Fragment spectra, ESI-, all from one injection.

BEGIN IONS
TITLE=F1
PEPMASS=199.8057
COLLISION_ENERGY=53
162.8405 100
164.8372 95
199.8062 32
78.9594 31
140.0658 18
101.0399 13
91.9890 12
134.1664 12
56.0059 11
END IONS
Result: Likely inorganic or metal-containing ion. A better scan would help confirm this. Confidence 0.60. Eluted at 560 s.

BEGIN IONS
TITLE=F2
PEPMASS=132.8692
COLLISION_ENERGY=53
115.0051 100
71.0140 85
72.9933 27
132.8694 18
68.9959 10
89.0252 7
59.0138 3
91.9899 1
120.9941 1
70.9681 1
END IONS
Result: No confident formula. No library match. The spectrum may be mixed. Eluted at 560 s.

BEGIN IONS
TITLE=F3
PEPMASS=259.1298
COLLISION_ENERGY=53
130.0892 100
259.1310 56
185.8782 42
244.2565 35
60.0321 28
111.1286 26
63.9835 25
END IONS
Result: Ion formula C11H19N2O5-; adduct and structure open. A better scan would help confirm this. Much of the strong signal is not assigned to this ion. Eluted at 561 s.

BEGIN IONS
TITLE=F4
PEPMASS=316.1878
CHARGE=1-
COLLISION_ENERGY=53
61.9884 100
74.0250 98 C2H4NO2-
316.1887 74 C14H26N3O5- (precursor)
91.9908 37
259.7979 37
219.8881 35
184.9317 32
76.0853 31
91.1221 31
END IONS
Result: Ion formula C14H26N3O5-; adduct and structure open. A better scan would help confirm this. Confidence 0.95. Eluted at 563 s.

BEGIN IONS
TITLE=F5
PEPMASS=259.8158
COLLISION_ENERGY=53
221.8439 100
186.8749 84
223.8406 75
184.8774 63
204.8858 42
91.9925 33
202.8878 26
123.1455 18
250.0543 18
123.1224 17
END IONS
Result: Likely inorganic or metal-containing ion. Confidence 0.80. Eluted at 563 s.

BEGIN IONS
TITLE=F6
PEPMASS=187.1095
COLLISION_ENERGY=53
130.0885 100 C6H12NO2- (C2H3NO lost)
143.1207 74
91.9905 71
73.0410 57 C2H5N2O-
187.1103 47 C8H15N2O3- (precursor)
61.9883 32
53.9137 27
END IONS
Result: Best ion formula, uncertain: C8H15N2O3-. A better scan would help confirm this. Confidence 0.83. Eluted at 564 s.

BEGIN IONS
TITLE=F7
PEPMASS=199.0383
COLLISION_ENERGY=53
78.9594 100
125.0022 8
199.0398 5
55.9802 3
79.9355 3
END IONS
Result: Likely inorganic or metal-containing ion. Confidence 0.65. Eluted at 564 s.

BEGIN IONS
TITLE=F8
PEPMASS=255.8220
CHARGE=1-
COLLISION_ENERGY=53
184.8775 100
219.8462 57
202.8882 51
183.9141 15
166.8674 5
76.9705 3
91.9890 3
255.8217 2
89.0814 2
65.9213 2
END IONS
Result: Likely inorganic or metal-containing ion. Confidence 0.80. Eluted at 566 s.

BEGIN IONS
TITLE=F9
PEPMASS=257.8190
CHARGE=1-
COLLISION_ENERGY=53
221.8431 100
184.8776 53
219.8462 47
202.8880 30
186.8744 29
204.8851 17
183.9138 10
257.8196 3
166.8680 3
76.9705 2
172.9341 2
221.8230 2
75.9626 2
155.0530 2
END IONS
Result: Likely inorganic or metal-containing ion. Confidence 0.80. Eluted at 566 s.

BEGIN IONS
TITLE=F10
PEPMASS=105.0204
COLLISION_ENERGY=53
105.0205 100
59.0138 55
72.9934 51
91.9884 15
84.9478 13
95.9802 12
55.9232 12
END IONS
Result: Precursor loses CH4O to 72.9934. Fragments with one fitting formula: 72.9934 C2HO3-, 59.0138 C2H3O2-. No confident formula. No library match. Eluted at 567 s.

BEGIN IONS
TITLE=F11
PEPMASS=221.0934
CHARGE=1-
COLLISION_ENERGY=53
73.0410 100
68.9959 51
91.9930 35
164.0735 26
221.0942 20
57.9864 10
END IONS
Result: [M-H]- of C11H14N2O3; probably Glycyl-phenylalanine, NCC(=O)NC(Cc1ccccc1)C(=O)O or a near isomer. Much of the strong signal is not assigned to this ion. Eluted at 570 s.

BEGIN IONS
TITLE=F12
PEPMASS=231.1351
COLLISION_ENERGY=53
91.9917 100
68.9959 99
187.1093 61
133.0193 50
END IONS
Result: Ion formula C10H19N2O4-; adduct and structure open. A better scan would help confirm this. Eluted at 570 s.

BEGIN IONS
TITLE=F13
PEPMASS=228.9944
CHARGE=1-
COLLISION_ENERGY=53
68.9959 100 CF3-
69.9992 36
113.9902 15
213.9072 9
85.0614 8
77.9961 8
57.0146 7 C3H2F-
END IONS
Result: Best ion formula, uncertain: C4H3F6O4-. A better scan would help confirm this. Confidence 0.83. Eluted at 573 s.

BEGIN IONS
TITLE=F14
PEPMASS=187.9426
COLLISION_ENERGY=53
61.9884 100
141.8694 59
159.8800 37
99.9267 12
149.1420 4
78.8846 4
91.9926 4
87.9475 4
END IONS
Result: Likely inorganic or metal-containing ion. Confidence 0.80. The spectrum may be mixed. Eluted at 573 s.

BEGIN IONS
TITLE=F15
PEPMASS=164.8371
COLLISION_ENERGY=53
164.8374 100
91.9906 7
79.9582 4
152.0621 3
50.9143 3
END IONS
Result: Likely inorganic or metal-containing ion. A better scan would help confirm this. Confidence 0.78. Eluted at 576 s.

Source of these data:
Mass spectrometer: Thermo Q Exactive Orbitrap
Preparation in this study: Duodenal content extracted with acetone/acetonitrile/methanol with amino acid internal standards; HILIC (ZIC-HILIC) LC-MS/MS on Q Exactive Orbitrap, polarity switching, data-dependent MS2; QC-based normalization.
Sample metadata: run type: pooled QC; material: Duodenum; chromatography: HILIC; Merck SeQuant ZIC-HILIC (150 x 2.1 mm, 5 µm); sample source: Quality Control
Data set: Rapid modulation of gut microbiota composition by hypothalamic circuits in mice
